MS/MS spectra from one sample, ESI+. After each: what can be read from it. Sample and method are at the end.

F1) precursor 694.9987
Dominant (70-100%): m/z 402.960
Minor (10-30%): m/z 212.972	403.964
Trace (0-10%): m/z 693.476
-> Reads as inorganic or metal-containing ion. Observed at 20.0 min.

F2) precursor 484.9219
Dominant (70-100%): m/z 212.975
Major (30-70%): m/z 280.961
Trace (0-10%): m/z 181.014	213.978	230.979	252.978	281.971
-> Reads as inorganic or metal-containing ion. Observed at 20.3 min.

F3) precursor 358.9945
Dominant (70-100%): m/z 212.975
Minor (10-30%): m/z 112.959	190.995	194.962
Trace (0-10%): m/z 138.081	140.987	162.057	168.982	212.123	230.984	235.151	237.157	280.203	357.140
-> Reads as inorganic or metal-containing ion. Observed at 20.5 min.

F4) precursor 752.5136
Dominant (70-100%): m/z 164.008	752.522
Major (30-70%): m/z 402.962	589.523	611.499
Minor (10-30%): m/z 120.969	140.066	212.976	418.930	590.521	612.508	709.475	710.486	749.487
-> Ion formula probably C40H76NNaO8P+. Observed at 20.5 min.
Peaks: 120.969 = C2H2O4P+; 140.066 = C5H11NNaO2+; 164.008 = C2H8NNaO4P+; 212.976 = C2H7NaO8P+; 611.499 = C38H68NaO4+; 709.475 = C38H71NaO8P+; 752.522 = precursor

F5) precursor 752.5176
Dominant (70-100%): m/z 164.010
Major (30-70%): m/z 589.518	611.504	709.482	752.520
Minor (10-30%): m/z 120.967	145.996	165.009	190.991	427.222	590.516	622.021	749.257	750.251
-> Ion formula probably C40H76NNaO8P+. Observed at 19.5 min.
Peaks: 120.967 = C2H2O4P+; 145.996 = C2H6NNaO3P+; 709.482 = C38H71NaO8P+; 752.520 = precursor

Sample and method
Source given for the study: Colostethus panamansis
MS platform: maXis
Setting: ventral skin
Extract: ethyl acetate
Medium: R2A broth
Data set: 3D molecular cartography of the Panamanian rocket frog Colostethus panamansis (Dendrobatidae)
